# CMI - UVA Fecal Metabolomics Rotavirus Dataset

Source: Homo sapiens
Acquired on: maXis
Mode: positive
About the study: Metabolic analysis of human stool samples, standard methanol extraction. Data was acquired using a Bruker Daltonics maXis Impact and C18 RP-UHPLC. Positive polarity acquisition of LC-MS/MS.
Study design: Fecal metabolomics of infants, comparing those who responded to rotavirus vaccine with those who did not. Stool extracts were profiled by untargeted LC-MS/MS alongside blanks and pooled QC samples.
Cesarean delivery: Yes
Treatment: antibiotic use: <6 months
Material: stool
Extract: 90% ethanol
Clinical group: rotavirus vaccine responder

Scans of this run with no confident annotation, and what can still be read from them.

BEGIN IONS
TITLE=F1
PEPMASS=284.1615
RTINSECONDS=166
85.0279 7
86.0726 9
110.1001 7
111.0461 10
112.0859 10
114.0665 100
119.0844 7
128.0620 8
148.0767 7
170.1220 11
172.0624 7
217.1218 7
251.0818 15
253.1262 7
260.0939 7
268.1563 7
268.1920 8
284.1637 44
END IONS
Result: Fragments with one fitting formula: 111.0461 C6H7O2+. Tentative formulas, best first: C13H22N3O4+ (59% of fragment height).

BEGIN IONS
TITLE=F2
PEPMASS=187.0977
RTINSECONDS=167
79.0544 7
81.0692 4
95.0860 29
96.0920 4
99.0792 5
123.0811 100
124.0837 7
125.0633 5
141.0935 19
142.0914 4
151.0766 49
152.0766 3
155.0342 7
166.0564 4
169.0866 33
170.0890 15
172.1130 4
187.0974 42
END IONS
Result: Likely formula C9H14O4 ([M+H]+, ion C9H15O4+). A better scan would help confirm this.
Fragment ions: 79.0544 C6H7+ | 81.0692 C6H9+ | 95.0860 C7H11+ loss of C2H4O4 | 123.0811 C8H11O+ loss of CH2O2 + H2O | 151.0766 C9H11O2+ loss of 2 H2O | 169.0866 C9H13O3+ loss of H2O | 187.0974 C9H15O4+ (precursor)

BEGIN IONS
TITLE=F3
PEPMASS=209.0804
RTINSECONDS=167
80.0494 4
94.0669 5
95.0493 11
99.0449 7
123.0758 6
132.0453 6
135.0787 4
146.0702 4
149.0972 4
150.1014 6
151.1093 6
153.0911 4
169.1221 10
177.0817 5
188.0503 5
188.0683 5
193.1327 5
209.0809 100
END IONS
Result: Best ion formula, uncertain: C9H14NaO4+. A better scan would help confirm this.

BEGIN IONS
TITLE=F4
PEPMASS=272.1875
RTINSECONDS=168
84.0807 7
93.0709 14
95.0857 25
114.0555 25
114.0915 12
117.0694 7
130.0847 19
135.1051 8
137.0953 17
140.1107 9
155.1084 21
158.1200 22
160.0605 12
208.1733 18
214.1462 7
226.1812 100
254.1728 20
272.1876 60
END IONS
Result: Likely formula C14H25NO4 ([M+H]+, ion C14H26NO4+). Class: Carboxylic acids and derivatives.
Ranked candidates for C14H25NO4 [M+H]+: CC(=O)CCCCCCC(=O)NC(C(=O)O)C(C)C (in silico) (0.07) | CC(C)C(NC(=O)CCCCCCCC=O)C(=O)O (in silico) (0.06) | none of these (0.87)
Fragment ions: 84.0807 C5H10N+ | 93.0709 C7H9+ | 95.0857 C7H11+ | 114.0555 C5H8NO2+ | 114.0915 C6H12NO+ | 155.1084 C9H15O2+ | 158.1200 C8H16NO2+ | 160.0605 C6H10NO4+ | 214.1462 C11H20NO3+ loss of C3H6O | 226.1812 C13H24NO2+ loss of CH2O2 | 272.1876 C14H26NO4+ (precursor)

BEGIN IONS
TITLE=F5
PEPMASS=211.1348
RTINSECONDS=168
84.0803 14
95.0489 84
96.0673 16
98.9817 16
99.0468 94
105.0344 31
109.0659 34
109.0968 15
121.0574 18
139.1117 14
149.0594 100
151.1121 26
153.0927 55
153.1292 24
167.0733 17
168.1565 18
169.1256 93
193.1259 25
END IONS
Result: Neutral losses: C2H2O to 169.1256. Fragments with one fitting formula: 153.1292 C10H17O+.

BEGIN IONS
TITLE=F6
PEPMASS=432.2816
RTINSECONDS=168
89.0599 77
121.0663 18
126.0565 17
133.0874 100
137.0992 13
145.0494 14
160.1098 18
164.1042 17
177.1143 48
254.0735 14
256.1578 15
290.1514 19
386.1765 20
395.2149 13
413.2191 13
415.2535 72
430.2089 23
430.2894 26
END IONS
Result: Tentatively Nonaethylene glycol, OCCOCCOCCOCCOCCOCCOCCOCCOCCO (C18H38O10, [M+NH4]+). This ion alone may not settle the call.
Fragment ions: 89.0599 C4H9O2+ | 121.0663 C8H9O+ | 133.0874 C6H13O3+ | 145.0494 C6H9O4+ | 177.1143 C8H17O4+ | 415.2535 C18H39O10+ loss of NH3

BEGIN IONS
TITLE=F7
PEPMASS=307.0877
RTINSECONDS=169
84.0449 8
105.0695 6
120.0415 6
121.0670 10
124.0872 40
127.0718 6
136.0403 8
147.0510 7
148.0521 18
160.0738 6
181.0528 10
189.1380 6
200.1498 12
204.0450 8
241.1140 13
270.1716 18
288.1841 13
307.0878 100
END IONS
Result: Tentatively Cc1cc(C)nc(NS(=O)(=O)c2ccc(NC=O)cc2)n1 (C13H14N4O3S, [M+H]+). Class: Benzene and substituted derivatives. A better scan would help confirm this.
Ranked candidates for C13H14N4O3S [M+H]+: Cc1cc(C)nc(NS(=O)(=O)c2ccc(NC=O)cc2)n1 (0.67) | none of these (0.33)
Fragment ions: 84.0449 C4H6NO+ | 105.0695 C8H9+ | 124.0872 C6H10N3+ | 136.0403 C7H6NO2+ | 148.0521 C7H6N3O+ | 160.0738 C5H10N3O3+ | 204.0450 C6H10N3O3S+ | 307.0878 C13H15N4O3S+ (precursor)

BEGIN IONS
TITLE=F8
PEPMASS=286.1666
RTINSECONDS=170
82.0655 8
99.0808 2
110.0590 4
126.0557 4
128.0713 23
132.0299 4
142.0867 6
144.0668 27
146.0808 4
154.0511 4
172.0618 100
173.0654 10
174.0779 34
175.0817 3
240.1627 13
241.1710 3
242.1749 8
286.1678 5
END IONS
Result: Best ion formula, uncertain: C14H24NO5+.
Fragment ions: 82.0655 C5H8N+ | 128.0713 C6H10NO2+ | 132.0299 C4H6NO4+ | 142.0867 C7H12NO2+ | 144.0668 C6H10NO3+ | 172.0618 C7H10NO4+ | 174.0779 C7H12NO4+ | 240.1627 C13H22NO3+ loss of CH2O2 | 242.1749 C13H24NO3+ loss of CO2 | 286.1678 C14H24NO5+ (precursor)

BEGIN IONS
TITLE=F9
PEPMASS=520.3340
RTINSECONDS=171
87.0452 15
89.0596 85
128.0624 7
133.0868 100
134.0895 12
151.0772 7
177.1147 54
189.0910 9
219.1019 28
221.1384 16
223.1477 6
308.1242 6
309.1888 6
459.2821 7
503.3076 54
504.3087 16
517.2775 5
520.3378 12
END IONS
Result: [M+NH4]+ of C22H46O12, probably undecaethylene glycol, OCCOCCOCCOCCOCCOCCOCCOCCOCCOCCOCCO. Class: Organooxygen compounds.
Ranked candidates for C22H46O12 [M+NH4]+: undecaethylene glycol, OCCOCCOCCOCCOCCOCCOCCOCCOCCOCCOCCO (0.90) | none of these (0.10)
Fragment ions: 87.0452 C4H7O2+ | 89.0596 C4H9O2+ (piece *CCOCCO) | 133.0868 C6H13O3+ (piece *CCOCCOCCO) | 151.0772 C9H11O2+ | 177.1147 C8H17O4+ (piece *CCOCCOCCOCCO) | 189.0910 C12H13O2+ | 219.1019 C13H15O3+ | 221.1384 C10H21O5+ (piece *CCOCCOCCOCCOCCO) | 459.2821 C20H43O11+ (piece *OCCOCCOCCOCCOCCOCCOCCOCCOCCOCCO) | 503.3076 C22H47O12+ loss of NH3 | 520.3378 C22H50NO12+ (precursor)

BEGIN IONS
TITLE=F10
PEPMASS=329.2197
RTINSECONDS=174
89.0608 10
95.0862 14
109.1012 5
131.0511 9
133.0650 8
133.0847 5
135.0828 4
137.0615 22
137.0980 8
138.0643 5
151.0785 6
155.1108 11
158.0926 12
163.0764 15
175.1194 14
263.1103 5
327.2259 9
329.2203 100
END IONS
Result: Likely formula C15H28N4O4 ([M+H]+, ion C15H29N4O4+). Class: Carboxylic acids and derivatives. A better scan would help confirm this.
Fragment ions: 95.0862 C7H11+ | 109.1012 C8H13+ | 131.0511 C9H7O+ | 133.0650 C9H9O+ | 137.0615 C8H9O2+ | 137.0980 C9H13O+ | 158.0926 C6H12N3O2+ | 163.0764 C10H11O2+ | 175.1194 C6H15N4O2+ | 329.2203 C15H29N4O4+ (precursor)

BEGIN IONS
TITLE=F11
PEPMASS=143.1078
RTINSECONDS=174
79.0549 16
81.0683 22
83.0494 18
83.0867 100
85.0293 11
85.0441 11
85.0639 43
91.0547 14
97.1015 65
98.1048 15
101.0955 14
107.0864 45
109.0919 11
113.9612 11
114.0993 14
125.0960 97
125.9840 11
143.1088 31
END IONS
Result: Likely formula C8H14O2 ([M+H]+, ion C8H15O2+).
Fragment ions: 79.0549 C6H7+ loss of C2H8O2 | 83.0494 C5H7O+ loss of C3H8O | 83.0867 C6H11+ loss of C2H4O2 | 85.0293 C4H5O2+ loss of C4H10 | 91.0547 C7H7+ loss of CH8O2 | 97.1015 C7H13+ loss of CH2O2 | 101.0955 C6H13O+ loss of C2H2O | 107.0864 C8H11+ loss of 2 H2O | 125.0960 C8H13O+ loss of H2O | 143.1088 C8H15O2+ (precursor)

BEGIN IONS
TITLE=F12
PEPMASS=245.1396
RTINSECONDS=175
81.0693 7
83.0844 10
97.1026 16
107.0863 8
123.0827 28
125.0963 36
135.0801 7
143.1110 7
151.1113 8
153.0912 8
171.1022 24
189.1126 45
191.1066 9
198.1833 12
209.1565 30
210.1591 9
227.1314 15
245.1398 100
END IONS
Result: Ion formula C12H21O5+; adduct and structure open.

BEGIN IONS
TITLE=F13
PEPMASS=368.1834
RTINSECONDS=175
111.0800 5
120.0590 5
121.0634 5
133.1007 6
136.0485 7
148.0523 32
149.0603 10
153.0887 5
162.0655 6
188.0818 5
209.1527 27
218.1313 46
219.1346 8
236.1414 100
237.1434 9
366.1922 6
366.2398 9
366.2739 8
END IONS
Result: Likely formula C17H25N3O6 ([M+H]+, ion C17H26N3O6+). Class: Pyrimidine nucleosides. A better scan would help confirm this.
Ranked candidates for C17H25N3O6 [M+H]+: CCCCCC(O)c1cnc2ccn(C3OC(CO)C(O)C3O)c(=O)n12 (in silico) (0.12) | none of these (0.88)
Fragment ions: 148.0523 C7H6N3O+ | 149.0603 C9H9O2+ | 153.0887 C4H13N2O4+ | 188.0818 C10H10N3O+ | 209.1527 C8H21N2O4+ | 218.1313 C12H16N3O+ | 236.1414 C12H18N3O2+

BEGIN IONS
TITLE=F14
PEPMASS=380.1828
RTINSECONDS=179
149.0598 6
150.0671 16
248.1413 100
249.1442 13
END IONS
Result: [M+H]+ of C18H25N3O6, probably CCCCCC(=O)Cc1cnc2ccn(C3OC(CO)C(O)C3O)c(=O)n12. Class: Pyrimidine nucleosides.
Ranked candidates for C18H25N3O6 [M+H]+: CCCCCC(=O)Cc1cnc2ccn(C3OC(CO)C(O)C3O)c(=O)n12 (0.76) | none of these (0.24)
Fragment ions: 149.0598 C9H9O2+ | 150.0671 C7H8N3O+ | 248.1413 C13H18N3O2+ (piece *n1ccc2ncc(CC(=O)CCCCC)n2c1=O)

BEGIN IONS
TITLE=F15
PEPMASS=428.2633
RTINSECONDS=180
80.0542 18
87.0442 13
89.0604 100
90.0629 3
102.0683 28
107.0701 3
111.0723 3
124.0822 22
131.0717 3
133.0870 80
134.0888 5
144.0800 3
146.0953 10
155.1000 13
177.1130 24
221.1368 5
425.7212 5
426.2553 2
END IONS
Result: Fragments with one fitting formula: 89.0604 C4H9O2+, 87.0442 C4H7O2+. Possible markers: 89.0604 (polyethylene glycol unit).
